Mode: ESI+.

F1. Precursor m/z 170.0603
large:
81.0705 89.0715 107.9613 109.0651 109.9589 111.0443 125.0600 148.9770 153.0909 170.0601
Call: By mass alone: 89.0715 C3H9N2O+. tR 70 s.

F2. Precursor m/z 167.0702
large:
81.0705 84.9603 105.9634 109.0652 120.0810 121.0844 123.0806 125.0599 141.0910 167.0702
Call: Neutral losses: C2H2O to 125.0599, CO2 to 123.0806, C3H2O3 to 81.0705. By mass alone: 125.0599 C7H9O2+, 123.0806 C8H11O+, 109.0652 C7H9O+, 81.0705 C6H9+. tR 54 s.

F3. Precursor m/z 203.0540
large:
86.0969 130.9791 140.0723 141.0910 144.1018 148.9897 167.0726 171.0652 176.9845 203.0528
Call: Tentative composition C7H8N4NaO2+. Another ion of the same compound would help confirm this. Much of the strong signal is not assigned to this ion. tR 32 s.

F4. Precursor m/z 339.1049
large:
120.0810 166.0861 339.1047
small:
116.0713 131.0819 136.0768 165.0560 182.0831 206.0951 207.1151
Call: By mass alone: 131.0819 C5H11N2O2+, 120.0810 C8H10N+, 116.0713 C5H10NO2+. Commonly read as 120.0810 (phenylalanine immonium), though other structures fit. tR 37 s.

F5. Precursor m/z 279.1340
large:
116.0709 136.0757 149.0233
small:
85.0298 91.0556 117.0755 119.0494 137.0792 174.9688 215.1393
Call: Main product ions: 149.0233 C8H5O3+, 136.0757 C8H10NO+, 116.0709 C5H10NO2+. [M+H]+ of C14H18N2O4; probably tyrosyl-proline, NC(Cc1ccc(O)cc1)C(=O)N1CCCC1C(=O)O or a near isomer. Class: Carboxylic acids and derivatives. tR 40 s.
Ranked candidates for C14H18N2O4 [M+H]+: tyrosyl-proline, NC(Cc1ccc(O)cc1)C(=O)N1CCCC1C(=O)O 0.76 | other 0.24

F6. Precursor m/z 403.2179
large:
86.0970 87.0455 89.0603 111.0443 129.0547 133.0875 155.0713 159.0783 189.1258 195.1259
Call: By mass alone: 129.0547 C6H9O3+, 111.0443 C6H7O2+, 89.0603 C4H9O2+, 86.0970 C5H12N+. Commonly read as 89.0603 (polyethylene glycol unit), 86.0970 (leucine or isoleucine immonium), though other structures fit. tR 42 s.

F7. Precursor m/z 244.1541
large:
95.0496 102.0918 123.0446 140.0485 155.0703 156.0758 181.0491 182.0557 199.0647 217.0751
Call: Composition C12H22NO4+; not identified further. Much of the strong signal is not assigned to this ion. tR 81 s.

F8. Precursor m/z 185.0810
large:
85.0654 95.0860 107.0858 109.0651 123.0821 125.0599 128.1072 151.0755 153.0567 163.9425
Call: Composition C9H13O4+; not identified further. A better scan would help confirm this. tR 74 s.

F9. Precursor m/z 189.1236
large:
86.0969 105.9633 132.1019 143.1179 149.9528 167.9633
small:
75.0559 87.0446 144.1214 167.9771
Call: Peaks explained: 143.1179 C7H15N2O+, 86.0969 C5H12N+. Ion C8H17N2O3+, likely [M+H]+ of C8H16N2O3; structure open. Much of the strong signal is not assigned to this ion. tR 37 s.

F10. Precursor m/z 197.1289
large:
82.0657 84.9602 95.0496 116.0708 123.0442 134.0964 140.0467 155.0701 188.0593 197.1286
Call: Tentative composition C10H17N2O2+. Much of the strong signal is not assigned to this ion. tR 66 s.

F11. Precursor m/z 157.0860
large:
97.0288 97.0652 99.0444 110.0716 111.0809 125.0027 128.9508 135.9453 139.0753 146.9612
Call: Ion C8H13O3+, likely [M+H]+ of C8H12O3; structure open. tR 37 s.

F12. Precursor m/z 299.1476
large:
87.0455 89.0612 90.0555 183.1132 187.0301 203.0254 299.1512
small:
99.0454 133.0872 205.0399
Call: By mass alone: 90.0555 C3H8NO2+. tR 55 s.

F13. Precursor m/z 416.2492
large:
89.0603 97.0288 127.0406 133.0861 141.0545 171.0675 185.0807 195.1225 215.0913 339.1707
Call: By mass alone: 141.0545 C7H9O3+, 133.0861 C6H13O3+, 97.0288 C5H5O2+, 89.0603 C4H9O2+. Commonly read as 133.0861 (polyethylene glycol unit), 89.0603 (polyethylene glycol unit), though other structures fit. tR 49 s.

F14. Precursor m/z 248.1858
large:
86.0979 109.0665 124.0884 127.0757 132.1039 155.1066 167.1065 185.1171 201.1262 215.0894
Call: Tentative composition C12H26NO4+. A better scan would help confirm this. tR 45 s.

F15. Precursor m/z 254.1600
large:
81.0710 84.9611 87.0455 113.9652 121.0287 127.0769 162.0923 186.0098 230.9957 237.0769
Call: Unassigned. tR 41 s.

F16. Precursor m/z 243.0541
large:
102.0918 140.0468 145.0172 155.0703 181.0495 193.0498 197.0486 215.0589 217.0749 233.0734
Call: Neutral losses: CO to 215.0589, CH2O2 to 197.0486. By mass alone: 155.0703 C8H11O3+. tR 74 s.

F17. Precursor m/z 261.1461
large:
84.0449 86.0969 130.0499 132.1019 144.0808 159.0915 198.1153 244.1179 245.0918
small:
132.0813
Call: By mass alone: 132.1019 C6H14NO2+, 130.0499 C5H8NO3+, 86.0969 C5H12N+, 84.0449 C4H6NO+. Commonly read as 86.0969 (leucine or isoleucine immonium), 84.0449 (glutamate or glutamine fragment), though other structures fit. tR 77 s.

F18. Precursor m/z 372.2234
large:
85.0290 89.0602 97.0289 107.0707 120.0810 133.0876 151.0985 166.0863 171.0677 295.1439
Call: By mass alone: 120.0810 C8H10N+, 107.0707 C4H11O3+, 97.0289 C5H5O2+, 89.0602 C4H9O2+, 85.0290 C4H5O2+. Commonly read as 120.0810 (phenylalanine immonium), 89.0602 (polyethylene glycol unit), though other structures fit. tR 34 s.

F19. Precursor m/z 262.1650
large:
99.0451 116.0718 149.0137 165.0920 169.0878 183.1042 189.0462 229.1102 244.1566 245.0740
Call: Composition C12H24NO5+; not identified further. A better scan would help confirm this. tR 52 s.

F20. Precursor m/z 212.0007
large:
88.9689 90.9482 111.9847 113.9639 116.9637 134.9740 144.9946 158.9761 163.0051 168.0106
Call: Likely iron adduct ion: FeC7H10NO3+. tR 33 s.

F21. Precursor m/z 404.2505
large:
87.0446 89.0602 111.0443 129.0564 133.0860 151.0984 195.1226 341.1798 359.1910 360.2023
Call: By mass alone: 133.0860 C6H13O3+, 111.0443 C6H7O2+, 89.0602 C4H9O2+, 87.0446 C4H7O2+. Commonly read as 133.0860 (polyethylene glycol unit), 89.0602 (polyethylene glycol unit), though other structures fit. tR 34 s.

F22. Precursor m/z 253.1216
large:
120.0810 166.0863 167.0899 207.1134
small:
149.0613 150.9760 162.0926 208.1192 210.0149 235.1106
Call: Tentative formulas, best first: C9H21N2O4S+ 0.10. By mass alone: 120.0810 C8H10N+. Commonly read as 120.0810 (phenylalanine immonium), though other structures fit. tR 53 s.

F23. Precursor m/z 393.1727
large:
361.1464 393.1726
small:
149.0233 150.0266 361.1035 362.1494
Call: Tentative formulas, best first: C21H29O5S+ 0.08. Neutral losses: CH4O to 361.1464. tR 67 s.

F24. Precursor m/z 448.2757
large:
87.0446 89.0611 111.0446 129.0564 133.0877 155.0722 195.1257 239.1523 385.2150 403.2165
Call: By mass alone: 111.0446 C6H7O2+, 87.0446 C4H7O2+. tR 46 s.

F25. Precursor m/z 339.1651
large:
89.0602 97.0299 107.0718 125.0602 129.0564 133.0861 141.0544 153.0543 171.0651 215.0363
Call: By mass alone: 133.0861 C6H13O3+, 125.0602 C7H9O2+, 89.0602 C4H9O2+. Commonly read as 133.0861 (polyethylene glycol unit), 89.0602 (polyethylene glycol unit), though other structures fit. tR 61 s.

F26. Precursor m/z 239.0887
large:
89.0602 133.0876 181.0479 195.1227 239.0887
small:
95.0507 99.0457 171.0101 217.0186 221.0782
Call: Composition C10H16NaO5+; not identified further. Another ion of the same compound would help confirm this. tR 43 s.

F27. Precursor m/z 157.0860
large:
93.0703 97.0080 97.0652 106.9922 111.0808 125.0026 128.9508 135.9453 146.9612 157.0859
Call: Peaks explained: 111.0808 C7H11O+, 97.0652 C6H9O+, 93.0703 C7H9+. Ion C8H13O3+, likely [M+H]+ of C8H12O3; structure open. Much of the strong signal is not assigned to this ion. tR 77 s.

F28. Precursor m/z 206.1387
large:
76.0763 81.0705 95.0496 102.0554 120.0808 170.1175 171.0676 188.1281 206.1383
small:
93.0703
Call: Assigned ions: 188.1281 C9H18NO3+, 76.0763 C3H10NO+. Likely Dexpanthenol, CC(C)(CO)C(O)C(=O)NCCCO (C9H19NO4, [M+H]+). tR 39 s.
Ranked candidates for C9H19NO4 [M+H]+: Dexpanthenol, CC(C)(CO)C(O)C(=O)NCCCO 0.79 | other 0.21

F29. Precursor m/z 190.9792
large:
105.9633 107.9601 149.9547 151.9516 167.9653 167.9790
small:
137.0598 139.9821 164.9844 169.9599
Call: Reads as inorganic or metal-containing ion. tR 49 s.

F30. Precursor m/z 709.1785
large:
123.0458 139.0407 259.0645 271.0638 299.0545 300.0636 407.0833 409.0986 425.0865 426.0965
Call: [M+H]+ of C35H32O16; a weak lead is Epicatechin-(2alpha->7,4alpha->8)-epicatechin 3-arabinoside, Oc1cc(O)c2c(c1)OC1(c3ccc(O)c(O)c3)Oc3cc(O)c4c(c3C2C1OC1OCC(O)C(O)C1O)OC(c1ccc(O)c(O)c1)C(O)C4 or something close to it. tR 67 s.
Ranked candidates for C35H32O16 [M+H]+: Epicatechin-(2alpha->7,4alpha->8)-epicatechin 3-arabinoside, Oc1cc(O)c2c(c1)OC1(c3ccc(O)c(O)c3)Oc3cc(O)c4c(c3C2C1OC1OCC(O)C(O)C1O)OC(c1ccc(O)c(O)c1)C(O)C4 0.41 | Oc1cc(O)c2c(c1)OC1(c3ccc(O)c(O)c3)Oc3cc(O)c4c(c3C2C1O)OC(c1ccc(O)c(O)c1)C(OC1OCC(O)C(O)C1O)C4 (in silico) 0.06 | other 0.53

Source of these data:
Organism or sample type: Homo sapiens
MS platform: Q Exactive
Preparation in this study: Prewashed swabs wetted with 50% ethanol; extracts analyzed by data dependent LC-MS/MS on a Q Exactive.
Material: skin and surface swab
Extract: 50% ethanol swab
Title: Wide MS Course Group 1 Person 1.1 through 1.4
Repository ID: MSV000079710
